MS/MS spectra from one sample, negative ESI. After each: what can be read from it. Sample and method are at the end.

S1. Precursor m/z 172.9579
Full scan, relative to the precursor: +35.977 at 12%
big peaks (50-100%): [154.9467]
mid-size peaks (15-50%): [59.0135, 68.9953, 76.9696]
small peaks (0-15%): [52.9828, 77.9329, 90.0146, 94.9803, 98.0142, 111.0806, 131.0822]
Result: Reads as inorganic or metal-containing ion. Estimated probability 0.80. Eluted at 9.9 min. CE 35.

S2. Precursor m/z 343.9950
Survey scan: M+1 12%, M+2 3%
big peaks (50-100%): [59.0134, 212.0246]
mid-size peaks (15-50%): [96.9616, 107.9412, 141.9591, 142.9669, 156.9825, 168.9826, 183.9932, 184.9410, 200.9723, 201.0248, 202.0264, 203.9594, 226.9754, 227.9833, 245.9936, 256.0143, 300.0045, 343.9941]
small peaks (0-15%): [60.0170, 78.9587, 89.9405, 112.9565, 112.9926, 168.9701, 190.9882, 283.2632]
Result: Reads as inorganic or metal-containing ion. This scan alone may not settle the call. Estimated probability 0.78. Eluted at 9.9 min. CE 35.

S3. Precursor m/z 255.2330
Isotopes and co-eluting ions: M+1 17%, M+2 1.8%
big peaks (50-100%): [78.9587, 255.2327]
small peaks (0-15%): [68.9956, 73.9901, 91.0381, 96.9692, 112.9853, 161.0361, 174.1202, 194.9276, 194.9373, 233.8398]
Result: Tentative composition C16H31O2-. Much of the strong signal is not assigned to this ion. Eluted at 9.9 min. CE 35.

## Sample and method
Organism or sample type: Homo sapiens
Acquired on: Thermo Orbitrap Fusion Lumos Tribrid
Treatment: CD19 CAR T cell therapy
Material: bone marrow serum
Time: day 28 after CAR T infusion
Method: HILIC negative
Clinical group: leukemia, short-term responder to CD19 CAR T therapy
Run details: outcome: Short term responders
Data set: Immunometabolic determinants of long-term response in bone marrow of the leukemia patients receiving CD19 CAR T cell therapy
